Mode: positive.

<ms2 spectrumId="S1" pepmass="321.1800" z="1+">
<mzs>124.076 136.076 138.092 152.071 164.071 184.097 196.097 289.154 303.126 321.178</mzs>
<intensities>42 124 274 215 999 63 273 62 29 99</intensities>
<annotation>"C7H10NO+" "C8H10NO+" "C8H12NO+" "C8H10NO2+" "C9H10NO2+" "C9H14NO3+" "C10H14NO3+" "C16H21N2O3+" "" "precursor"</annotation>
</ms2>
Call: Best ion formula, uncertain: C17H25N2O4+. (p = 0.60). It comes off at 332 s.

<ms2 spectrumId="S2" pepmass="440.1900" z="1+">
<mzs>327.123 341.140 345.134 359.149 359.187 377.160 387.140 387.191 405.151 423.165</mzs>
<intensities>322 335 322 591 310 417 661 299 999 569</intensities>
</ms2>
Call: Formula: undetermined. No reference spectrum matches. It comes off at 332 s.

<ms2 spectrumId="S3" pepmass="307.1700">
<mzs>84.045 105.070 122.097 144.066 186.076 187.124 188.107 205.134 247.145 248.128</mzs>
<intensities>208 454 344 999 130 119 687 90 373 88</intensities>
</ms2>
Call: By mass alone: 144.066 C6H10NO3+, 122.097 C8H12N+, 105.070 C8H9+, 84.045 C4H6NO+. Possible markers: 84.045 (glutamate or glutamine fragment). Formula: undetermined. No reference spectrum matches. It comes off at 333 s.

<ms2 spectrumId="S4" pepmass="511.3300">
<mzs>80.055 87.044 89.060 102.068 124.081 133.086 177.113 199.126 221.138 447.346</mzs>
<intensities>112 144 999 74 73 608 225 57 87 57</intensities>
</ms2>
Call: By mass alone: 133.086 C6H13O3+, 89.060 C4H9O2+, 87.044 C4H7O2+. Possible markers: 133.086 (polyethylene glycol unit), 89.060 (polyethylene glycol unit). Formula: undetermined. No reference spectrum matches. It comes off at 334 s.

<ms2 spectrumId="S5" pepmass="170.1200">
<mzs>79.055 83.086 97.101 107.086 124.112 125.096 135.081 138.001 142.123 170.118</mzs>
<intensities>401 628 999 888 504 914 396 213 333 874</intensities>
<annotation>"C6H7+" "C6H11+" "C7H13+" "C8H11+" "C8H14N+" "C8H13O+" "C9H11O+" "" "C8H16NO+" "precursor"</annotation>
</ms2>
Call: Ion C9H16NO2+, likely [M+H]+ of C9H15NO2; structure open. (p = 0.80). It comes off at 335 s.

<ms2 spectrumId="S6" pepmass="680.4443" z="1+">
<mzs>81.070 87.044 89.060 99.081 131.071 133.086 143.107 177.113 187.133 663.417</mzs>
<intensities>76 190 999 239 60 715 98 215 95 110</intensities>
<annotation>"C6H9+" "C4H7O2+" "C4H9O2+" "C6H11O+" "C6H11O3+" "C6H13O3+" "C8H15O2+" "C8H17O4+" "C10H19O3+" "C30H63O15+"</annotation>
</ms2>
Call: Tentatively OCCOCCOCCOCCOCCOCCOCCCCOCCOCCOCCOCCOCCOCCOCCO or a related isomer (C30H62O15, [M+NH4]+). Class: Organooxygen compounds. (p = 0.52). It comes off at 336 s.
Chance of each structure for C30H62O15 [M+NH4]+: CCOCCOCCOCCOCCOCCOCCOCCOCCOCCOCCOCCOCCOCCOCCO 30%; OCCOCCOCCOCCOCCOCCOCCCCOCCOCCOCCOCCOCCOCCOCCO 17%; not listed 53%

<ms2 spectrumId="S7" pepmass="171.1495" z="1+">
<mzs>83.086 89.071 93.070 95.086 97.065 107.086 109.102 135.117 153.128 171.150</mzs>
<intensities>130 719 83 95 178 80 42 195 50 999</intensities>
<annotation>"C6H11+" "C3H9N2O+" "C7H9+" "C7H11+" "C6H9O+" "C8H11+" "C8H13+" "" "" "precursor"</annotation>
</ms2>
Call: Ion C9H19N2O+, likely [M+H]+ of C9H18N2O; structure open. (p = 0.86). It comes off at 337 s.
Chance of each structure for C9H18N2O [M+H]+: 3-Cyclohexyl-1,1-dimethylurea, CN(C)C(=O)NC1CCCCC1 14%; 1-Cyclohexyl-3-ethylurea, CCNC(=O)NC1CCCCC1 5%; not listed 81%

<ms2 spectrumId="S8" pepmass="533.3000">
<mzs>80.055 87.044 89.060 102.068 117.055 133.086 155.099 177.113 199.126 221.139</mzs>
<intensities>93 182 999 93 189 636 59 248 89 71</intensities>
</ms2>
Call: Ion C22H46NO13+, likely [M+NH4]+ of C22H42O13; structure open. Class: Carboxylic acids and derivatives. What was isolated is the M+1 isotope of that ion. (p = 0.84). It comes off at 338 s.

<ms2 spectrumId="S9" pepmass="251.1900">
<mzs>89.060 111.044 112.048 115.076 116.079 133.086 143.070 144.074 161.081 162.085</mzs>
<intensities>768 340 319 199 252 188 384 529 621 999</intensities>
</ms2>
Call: Formula: undetermined. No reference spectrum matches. It comes off at 339 s.

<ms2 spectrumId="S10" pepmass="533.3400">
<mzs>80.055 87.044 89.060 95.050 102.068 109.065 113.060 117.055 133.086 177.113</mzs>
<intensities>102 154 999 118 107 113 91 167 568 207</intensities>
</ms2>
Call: By mass alone: 133.086 C6H13O3+, 117.055 C5H9O3+, 113.060 C6H9O2+, 109.065 C7H9O+, 95.050 C6H7O+, 89.060 C4H9O2+, 87.044 C4H7O2+. Possible markers: 133.086 (polyethylene glycol unit), 89.060 (polyethylene glycol unit). Formula: undetermined. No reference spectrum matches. It comes off at 339 s.

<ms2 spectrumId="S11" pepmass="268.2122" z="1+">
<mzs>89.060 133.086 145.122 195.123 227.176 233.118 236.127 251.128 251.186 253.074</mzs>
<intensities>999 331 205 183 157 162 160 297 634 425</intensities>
<annotation>"C4H9O2+" "C6H13O3+" "C8H17O2+" "C8H19O5+" "" "" "" "" "C12H27O5+" ""</annotation>
</ms2>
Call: Tentatively Tetraethyleneglycol monobutyl ether, CCCCOCCOCCOCCOCCO (C12H26O5, [M+NH4]+). Class: Organooxygen compounds. (p = 0.65). It comes off at 340 s.
Chance of each structure for C12H26O5 [M+NH4]+: Tetraethyleneglycol monobutyl ether, CCCCOCCOCCOCCOCCO 65%; not listed 35%

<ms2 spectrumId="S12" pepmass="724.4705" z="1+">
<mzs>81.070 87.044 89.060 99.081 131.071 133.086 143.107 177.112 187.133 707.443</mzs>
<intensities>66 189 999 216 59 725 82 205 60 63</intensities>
<annotation>"C6H9+" "C4H7O2+" "C4H9O2+" "C6H11O+" "C6H11O3+" "C6H13O3+" "C8H15O2+" "C8H17O4+" "C10H19O3+" "C32H67O16+"</annotation>
</ms2>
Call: Ion C32H70NO16+, likely [M+NH4]+ of C32H66O16; structure open. Class: Organooxygen compounds. (p = 0.80). It comes off at 342 s.

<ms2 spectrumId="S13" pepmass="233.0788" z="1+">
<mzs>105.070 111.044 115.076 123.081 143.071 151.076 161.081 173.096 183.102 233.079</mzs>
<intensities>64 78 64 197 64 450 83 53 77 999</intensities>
<annotation>"C8H9+" "C6H7O2+" "C6H11O2+" "C8H11O+" "C7H11O3+" "C9H11O2+" "C7H13O4+" "" "" "precursor"</annotation>
</ms2>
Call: Ion C11H14NaO4+, likely [M+Na]+ of C11H14O4; structure open. (p = 0.77). It comes off at 343 s.

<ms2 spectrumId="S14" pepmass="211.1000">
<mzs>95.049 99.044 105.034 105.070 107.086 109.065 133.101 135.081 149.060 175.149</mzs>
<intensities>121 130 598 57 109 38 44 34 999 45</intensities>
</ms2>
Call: By mass alone: 107.086 C8H11+, 105.070 C8H9+. Formula: undetermined. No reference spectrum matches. It comes off at 344 s.

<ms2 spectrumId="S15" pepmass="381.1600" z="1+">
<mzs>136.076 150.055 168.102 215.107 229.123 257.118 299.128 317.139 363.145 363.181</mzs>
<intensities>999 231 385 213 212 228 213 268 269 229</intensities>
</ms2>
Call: Probably not a sample metabolite as such: calcium adduct ion, CaC15H32NO5Cl+. (p = 0.50). It comes off at 344 s.

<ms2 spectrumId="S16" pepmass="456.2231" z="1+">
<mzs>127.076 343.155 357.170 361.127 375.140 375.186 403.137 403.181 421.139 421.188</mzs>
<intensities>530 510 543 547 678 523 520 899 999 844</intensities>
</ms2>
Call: Ion C22H34NO9+, likely [M+NH4]+ of C22H30O9; structure open. It comes off at 345 s.

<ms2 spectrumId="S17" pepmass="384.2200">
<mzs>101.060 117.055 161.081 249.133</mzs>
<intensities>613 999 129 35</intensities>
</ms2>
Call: By mass alone: 161.081 C7H13O4+, 117.055 C5H9O3+, 101.060 C5H9O2+. Ranked ion formulas (unconfirmed): C20H34NO4S+, score 0.23. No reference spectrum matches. It comes off at 346 s.

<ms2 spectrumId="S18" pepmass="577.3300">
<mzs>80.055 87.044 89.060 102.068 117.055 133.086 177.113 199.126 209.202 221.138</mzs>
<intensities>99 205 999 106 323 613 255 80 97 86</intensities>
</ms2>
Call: By mass alone: 133.086 C6H13O3+, 117.055 C5H9O3+, 89.060 C4H9O2+, 87.044 C4H7O2+. Possible markers: 133.086 (polyethylene glycol unit), 89.060 (polyethylene glycol unit). Formula: undetermined. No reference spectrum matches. It comes off at 347 s.

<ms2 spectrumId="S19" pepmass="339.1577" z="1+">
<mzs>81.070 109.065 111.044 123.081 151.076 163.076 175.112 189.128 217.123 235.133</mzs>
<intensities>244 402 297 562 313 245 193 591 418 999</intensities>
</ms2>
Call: By mass alone: 151.076 C9H11O2+, 123.081 C8H11O+, 111.044 C6H7O2+, 109.065 C7H9O+, 81.070 C6H9+. Formula: undetermined. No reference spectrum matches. It comes off at 348 s.

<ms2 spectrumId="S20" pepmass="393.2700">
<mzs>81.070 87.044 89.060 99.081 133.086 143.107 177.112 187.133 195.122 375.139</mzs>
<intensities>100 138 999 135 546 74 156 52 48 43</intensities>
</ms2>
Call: By mass alone: 143.107 C8H15O2+, 133.086 C6H13O3+, 99.081 C6H11O+, 89.060 C4H9O2+, 87.044 C4H7O2+, 81.070 C6H9+. Possible markers: 133.086 (polyethylene glycol unit), 89.060 (polyethylene glycol unit). Formula: undetermined. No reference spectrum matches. It comes off at 350 s.

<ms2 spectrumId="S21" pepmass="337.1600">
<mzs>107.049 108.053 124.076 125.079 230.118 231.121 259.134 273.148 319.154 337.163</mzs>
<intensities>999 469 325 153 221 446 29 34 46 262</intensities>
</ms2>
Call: By mass alone: 124.076 C7H10NO+, 107.049 C7H7O+. Formula: undetermined. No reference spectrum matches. It comes off at 350 s.

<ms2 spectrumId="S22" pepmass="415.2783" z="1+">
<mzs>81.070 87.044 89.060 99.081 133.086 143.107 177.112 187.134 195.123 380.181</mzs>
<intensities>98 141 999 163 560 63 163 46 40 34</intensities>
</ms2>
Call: By mass alone: 143.107 C8H15O2+, 133.086 C6H13O3+, 99.081 C6H11O+, 89.060 C4H9O2+, 87.044 C4H7O2+, 81.070 C6H9+. Possible markers: 133.086 (polyethylene glycol unit), 89.060 (polyethylene glycol unit). Formula: undetermined. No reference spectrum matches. It comes off at 354 s.

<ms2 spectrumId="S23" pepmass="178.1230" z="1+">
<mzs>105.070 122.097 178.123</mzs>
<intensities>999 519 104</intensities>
<annotation>"C8H9+" "C8H12N+" "precursor"</annotation>
</ms2>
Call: Ion C11H16NO+, likely [M+H]+ of C11H15NO; structure open. (p = 0.84). It comes off at 356 s.
Chance of each structure for C11H15NO [M+H]+: N-Phenethylpropionamide, CCC(=O)NCCc1ccccc1 31%; not listed 69%

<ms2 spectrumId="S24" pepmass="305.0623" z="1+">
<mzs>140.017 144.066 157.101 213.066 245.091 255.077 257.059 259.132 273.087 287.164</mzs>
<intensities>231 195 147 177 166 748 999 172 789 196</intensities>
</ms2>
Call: Best ion formula, uncertain: C11H17N2O4S2+. A better scan would help confirm this. It comes off at 361 s.

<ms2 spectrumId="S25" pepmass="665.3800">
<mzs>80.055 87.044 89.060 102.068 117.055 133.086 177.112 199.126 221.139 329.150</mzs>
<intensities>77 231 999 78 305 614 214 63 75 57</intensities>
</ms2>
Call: Ion C28H58NO16+, likely [M+NH4]+ of C28H54O16; structure open. Class: Carboxylic acids and derivatives. What was isolated is the M+1 isotope of that ion. (p = 0.89). It comes off at 361 s.

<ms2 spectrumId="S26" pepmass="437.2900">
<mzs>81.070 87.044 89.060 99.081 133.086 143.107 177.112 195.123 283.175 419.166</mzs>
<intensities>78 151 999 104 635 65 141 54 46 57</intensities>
<annotation>"C6H9+" "C4H7O2+" "" "C6H11O+" "" "C8H15O2+" "" "C8H19O5+" "" ""</annotation>
</ms2>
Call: Best ion formula, uncertain: C25H41O6+. A better scan would help confirm this. (p = 0.89). It comes off at 363 s.

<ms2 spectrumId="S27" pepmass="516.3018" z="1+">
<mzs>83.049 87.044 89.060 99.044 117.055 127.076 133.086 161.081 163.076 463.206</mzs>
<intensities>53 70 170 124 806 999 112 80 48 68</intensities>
<annotation>"C5H7O+" "C4H7O2+" "C4H9O2+" "C5H7O2+" "C5H9O3+" "C7H11O2+" "C6H13O3+" "C7H13O4+" "C10H11O2+" ""</annotation>
</ms2>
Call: Ion C22H46NO12+, likely [M+NH4]+ of C22H42O12; structure open. A better scan would help confirm this. (p = 0.89). It comes off at 364 s.
Chance of each structure for C22H42O12 [M+NH4]+: CCOC(=O)CCOCCOCCOCCOCCOCCOCCOCCOCC(=O)OC 5%; COC(=O)COCCOCCOCCOCCOCCOCCOCCOCCOCC(C)=O (in silico) 4%; COC(=O)CCCOCCOCCOCCOCCOCCOCCOCCOCC(=O)OC (in silico) 3%; not listed 88%

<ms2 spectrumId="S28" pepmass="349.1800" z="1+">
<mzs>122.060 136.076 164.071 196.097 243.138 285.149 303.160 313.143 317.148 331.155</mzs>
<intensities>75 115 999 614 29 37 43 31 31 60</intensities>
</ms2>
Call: By mass alone: 136.076 C8H10NO+, 122.060 C7H8NO+. Formula: undetermined. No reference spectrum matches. It comes off at 365 s.

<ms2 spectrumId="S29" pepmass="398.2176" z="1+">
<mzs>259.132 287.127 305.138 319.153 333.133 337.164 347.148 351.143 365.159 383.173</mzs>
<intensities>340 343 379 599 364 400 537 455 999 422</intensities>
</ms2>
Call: Best ion formula, uncertain: C20H32NO7+. It comes off at 365 s.

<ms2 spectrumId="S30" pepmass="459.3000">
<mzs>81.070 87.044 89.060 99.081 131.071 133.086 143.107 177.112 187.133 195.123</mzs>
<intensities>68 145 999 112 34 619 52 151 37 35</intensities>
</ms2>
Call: Best ion formula, uncertain: C20H44NO10+. What was isolated is the M+1 isotope of that ion. (p = 0.57). It comes off at 365 s.

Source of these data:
Source given for the study: environmental samples
Mass spectrometer: Q Exactive
Preparation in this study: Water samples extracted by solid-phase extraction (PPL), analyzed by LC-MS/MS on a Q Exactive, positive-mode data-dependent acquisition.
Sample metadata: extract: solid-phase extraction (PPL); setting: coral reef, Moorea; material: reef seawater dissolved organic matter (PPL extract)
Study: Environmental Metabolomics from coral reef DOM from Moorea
